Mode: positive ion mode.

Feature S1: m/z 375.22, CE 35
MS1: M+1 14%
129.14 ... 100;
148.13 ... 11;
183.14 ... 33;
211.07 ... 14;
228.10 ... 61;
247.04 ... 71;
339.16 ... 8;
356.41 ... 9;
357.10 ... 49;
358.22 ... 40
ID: Ion formula probably C16H31N4O6+. This spectrum alone may not be enough to confirm it. RT = 2389 s

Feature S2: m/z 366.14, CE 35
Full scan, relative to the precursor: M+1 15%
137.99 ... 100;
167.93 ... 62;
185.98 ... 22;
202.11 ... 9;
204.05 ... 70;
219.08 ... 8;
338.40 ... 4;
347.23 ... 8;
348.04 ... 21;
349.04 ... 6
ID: Ion formula probably C14H24NO10+. This spectrum alone may not be enough to confirm it. RT = 2392 s

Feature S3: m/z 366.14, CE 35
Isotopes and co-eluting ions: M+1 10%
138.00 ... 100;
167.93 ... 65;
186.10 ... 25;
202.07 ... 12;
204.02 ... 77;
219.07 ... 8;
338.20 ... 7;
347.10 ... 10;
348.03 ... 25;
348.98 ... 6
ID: Ion formula probably C14H24NO10+. This spectrum alone may not be enough to confirm it. RT = 2399 s

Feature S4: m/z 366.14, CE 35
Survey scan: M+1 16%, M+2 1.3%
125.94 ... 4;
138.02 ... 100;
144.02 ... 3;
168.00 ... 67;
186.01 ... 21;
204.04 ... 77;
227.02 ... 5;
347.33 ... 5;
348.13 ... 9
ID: [M+H-H2O]+ of C14H25NO11; a weak lead is Glycan Lacto-N-biose, CC(=O)NC1C(O)OC(CO)C(O)C1OC1OC(CO)C(O)C(O)C1O or something close to it. This spectrum alone may not be enough to confirm it. RT = 2497 s.
Structure candidates for C14H25NO11 [M+H-H2O]+, most likely first: Glycan Lacto-N-biose, CC(=O)NC1C(O)OC(CO)C(O)C1OC1OC(CO)C(O)C(O)C1O (14%); Gal.beta.1-4GlcNAc, CC(=O)NC1C(O)OC(CO)C(OC2OC(CO)C(O)C(O)C2O)C1O (5%); GlcNAcbeta1-3Galbeta, CC(=O)NC1C(OC2C(O)C(O)OC(CO)C2O)OC(CO)C(O)C1O (3%); beta-Galp-(1->6)-GlcNAcp, CC(=O)NC1C(O)OC(COC2OC(CO)C(O)C(O)C2O)C(O)C1O (3%); beta-GalNAc-(1->4)-Gal, CC(=O)NC1C(OC2C(CO)OC(O)C(O)C2O)OC(CO)C(O)C1O (3%); none of these (72%)

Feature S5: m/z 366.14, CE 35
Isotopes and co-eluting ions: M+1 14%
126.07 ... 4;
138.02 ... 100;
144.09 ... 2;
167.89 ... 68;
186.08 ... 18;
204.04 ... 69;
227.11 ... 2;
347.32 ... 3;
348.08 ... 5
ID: Ion formula probably C14H24NO10+. This spectrum alone may not be enough to confirm it. RT = 2515 s

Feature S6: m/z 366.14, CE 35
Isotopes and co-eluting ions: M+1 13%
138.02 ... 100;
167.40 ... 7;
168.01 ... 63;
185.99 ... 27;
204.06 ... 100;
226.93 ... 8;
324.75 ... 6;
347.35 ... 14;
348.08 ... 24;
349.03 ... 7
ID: Ion formula probably C14H24NO10+. This spectrum alone may not be enough to confirm it. RT = 2590 s

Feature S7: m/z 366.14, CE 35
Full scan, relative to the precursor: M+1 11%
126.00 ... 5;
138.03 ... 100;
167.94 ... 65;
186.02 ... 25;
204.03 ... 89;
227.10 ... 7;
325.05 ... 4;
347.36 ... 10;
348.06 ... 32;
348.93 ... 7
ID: Ion formula probably C14H24NO10+. This spectrum alone may not be enough to confirm it. RT = 2599 s

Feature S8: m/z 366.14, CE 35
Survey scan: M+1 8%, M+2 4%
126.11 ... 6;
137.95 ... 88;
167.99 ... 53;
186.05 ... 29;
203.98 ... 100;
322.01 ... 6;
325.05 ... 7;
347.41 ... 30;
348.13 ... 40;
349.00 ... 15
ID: Ion formula probably C14H24NO10+. This spectrum alone may not be enough to confirm it. RT = 2676 s

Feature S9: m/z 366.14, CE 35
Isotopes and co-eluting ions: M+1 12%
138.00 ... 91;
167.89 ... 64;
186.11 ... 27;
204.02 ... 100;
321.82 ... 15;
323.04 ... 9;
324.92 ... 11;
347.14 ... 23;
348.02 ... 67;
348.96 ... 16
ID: Ion formula probably C14H24NO10+. This spectrum alone may not be enough to confirm it. RT = 2685 s

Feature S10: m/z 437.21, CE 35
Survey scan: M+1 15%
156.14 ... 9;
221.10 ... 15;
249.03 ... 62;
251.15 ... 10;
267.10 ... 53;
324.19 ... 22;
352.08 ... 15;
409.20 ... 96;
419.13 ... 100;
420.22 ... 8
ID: Ion formula probably C21H34NaO8+. This spectrum alone may not be enough to confirm it. RT = 2796 s

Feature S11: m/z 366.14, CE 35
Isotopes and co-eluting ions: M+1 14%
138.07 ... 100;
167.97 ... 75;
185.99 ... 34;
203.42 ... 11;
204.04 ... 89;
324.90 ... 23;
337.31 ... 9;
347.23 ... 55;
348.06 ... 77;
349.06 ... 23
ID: Ion formula probably C14H24NO10+. This spectrum alone may not be enough to confirm it. RT = 2973 s

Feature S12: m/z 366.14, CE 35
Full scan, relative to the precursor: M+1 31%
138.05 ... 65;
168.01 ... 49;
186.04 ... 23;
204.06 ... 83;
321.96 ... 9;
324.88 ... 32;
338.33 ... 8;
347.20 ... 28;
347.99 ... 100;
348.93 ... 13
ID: Ion formula probably C14H24NO10+. This spectrum alone may not be enough to confirm it. RT = 3074 s

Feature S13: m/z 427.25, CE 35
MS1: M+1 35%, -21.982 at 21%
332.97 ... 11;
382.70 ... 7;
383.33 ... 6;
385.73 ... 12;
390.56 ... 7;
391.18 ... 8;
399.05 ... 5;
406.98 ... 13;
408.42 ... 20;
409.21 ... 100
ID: Ion formula probably C24H36NaO5+. This spectrum alone may not be enough to confirm it. RT = 3202 s

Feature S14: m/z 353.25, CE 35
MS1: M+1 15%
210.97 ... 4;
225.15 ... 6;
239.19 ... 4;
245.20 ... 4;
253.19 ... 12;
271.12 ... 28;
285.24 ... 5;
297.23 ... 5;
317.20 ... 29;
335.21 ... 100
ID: Ion formula probably C24H33O2+. This spectrum alone may not be enough to confirm it. RT = 3399 s

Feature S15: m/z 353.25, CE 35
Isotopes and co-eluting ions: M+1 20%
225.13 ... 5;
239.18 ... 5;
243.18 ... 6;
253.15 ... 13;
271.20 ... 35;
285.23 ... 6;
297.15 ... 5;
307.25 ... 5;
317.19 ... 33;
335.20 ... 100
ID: Ion formula probably C24H33O2+. This spectrum alone may not be enough to confirm it. RT = 3409 s

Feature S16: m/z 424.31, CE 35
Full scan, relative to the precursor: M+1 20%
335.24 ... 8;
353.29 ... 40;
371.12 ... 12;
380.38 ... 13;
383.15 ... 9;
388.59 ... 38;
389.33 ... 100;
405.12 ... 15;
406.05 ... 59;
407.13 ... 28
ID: Ion formula probably C24H42NO5+. This spectrum alone may not be enough to confirm it. RT = 3412 s

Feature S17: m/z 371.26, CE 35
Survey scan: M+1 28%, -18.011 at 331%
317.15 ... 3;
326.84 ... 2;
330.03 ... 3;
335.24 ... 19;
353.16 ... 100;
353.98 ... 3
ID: Ion formula probably C24H35O3+. This spectrum alone may not be enough to confirm it. RT = 3413 s

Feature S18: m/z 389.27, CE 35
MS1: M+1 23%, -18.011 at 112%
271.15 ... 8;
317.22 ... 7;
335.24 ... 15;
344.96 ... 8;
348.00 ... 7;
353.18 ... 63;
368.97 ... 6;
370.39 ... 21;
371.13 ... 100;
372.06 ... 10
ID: Ion formula probably C24H37O4+. This spectrum alone may not be enough to confirm it. RT = 3415 s

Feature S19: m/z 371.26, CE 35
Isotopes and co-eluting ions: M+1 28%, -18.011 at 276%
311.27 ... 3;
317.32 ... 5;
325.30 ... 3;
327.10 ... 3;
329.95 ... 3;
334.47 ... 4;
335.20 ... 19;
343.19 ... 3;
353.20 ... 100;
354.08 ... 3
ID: Ion formula probably C24H35O3+. This spectrum alone may not be enough to confirm it. RT = 3421 s

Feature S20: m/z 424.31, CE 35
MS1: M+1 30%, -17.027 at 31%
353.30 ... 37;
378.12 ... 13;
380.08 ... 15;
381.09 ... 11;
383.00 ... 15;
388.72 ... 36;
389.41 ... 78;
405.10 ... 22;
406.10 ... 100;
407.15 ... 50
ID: Ion formula probably C24H42NO5+. This spectrum alone may not be enough to confirm it. RT = 3422 s

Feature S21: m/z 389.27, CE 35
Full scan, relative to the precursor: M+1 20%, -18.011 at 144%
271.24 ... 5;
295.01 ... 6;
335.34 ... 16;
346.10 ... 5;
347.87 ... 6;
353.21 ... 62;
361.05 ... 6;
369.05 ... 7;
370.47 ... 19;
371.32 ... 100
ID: Ion formula probably C24H37O4+. This spectrum alone may not be enough to confirm it. RT = 3424 s

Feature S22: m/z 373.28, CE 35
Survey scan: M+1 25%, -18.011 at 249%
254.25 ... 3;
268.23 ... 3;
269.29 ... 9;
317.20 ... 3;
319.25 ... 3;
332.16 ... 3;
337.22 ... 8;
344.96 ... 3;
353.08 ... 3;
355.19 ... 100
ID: Ion formula probably C24H37O3+. This spectrum alone may not be enough to confirm it. RT = 3519 s

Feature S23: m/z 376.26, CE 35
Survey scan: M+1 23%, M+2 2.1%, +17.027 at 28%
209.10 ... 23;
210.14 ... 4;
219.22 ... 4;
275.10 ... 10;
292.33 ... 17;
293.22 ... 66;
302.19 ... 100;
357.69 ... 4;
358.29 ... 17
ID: Ion formula probably C21H34N3O3+. This spectrum alone may not be enough to confirm it. RT = 3523 s

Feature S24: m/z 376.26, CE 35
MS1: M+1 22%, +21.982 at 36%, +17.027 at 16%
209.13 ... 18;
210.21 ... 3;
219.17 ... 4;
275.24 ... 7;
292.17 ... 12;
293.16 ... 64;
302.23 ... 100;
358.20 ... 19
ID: Ion formula probably C21H34N3O3+. This spectrum alone may not be enough to confirm it. RT = 3532 s

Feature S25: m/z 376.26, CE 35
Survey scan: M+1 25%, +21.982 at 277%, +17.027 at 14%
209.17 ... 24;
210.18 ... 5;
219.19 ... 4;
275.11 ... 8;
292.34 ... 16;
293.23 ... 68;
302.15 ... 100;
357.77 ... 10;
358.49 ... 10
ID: Ion formula probably C21H34N3O3+. This spectrum alone may not be enough to confirm it. RT = 3612 s

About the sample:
Organism or sample type: Homo sapiens
Mass spectrometer: Thermo LTQ XL
Study design: In-gel proteomic characterization of pooled exercise-induced sweat to deepen coverage of the sweat protein content. Pooled sweat was separated on two SDS-PAGE gels with different loading (peptide-based vs protein-based), and gel slices were analysed.
Preparation in this study: Sweat pooled, frozen, lyophilized; SDS-PAGE in 2 gels (175 ug peptides or 2 ug protein), slices excised, in-gel digested, reversed-phase nanoLC-MS/MS (Easy-Spray PepMap) on LTQ XL.
Treatment: exercise on treadmill
Fraction: gel slice 5
Method: gel loaded with 175ug_Peptide
Material: sweat
Dataset: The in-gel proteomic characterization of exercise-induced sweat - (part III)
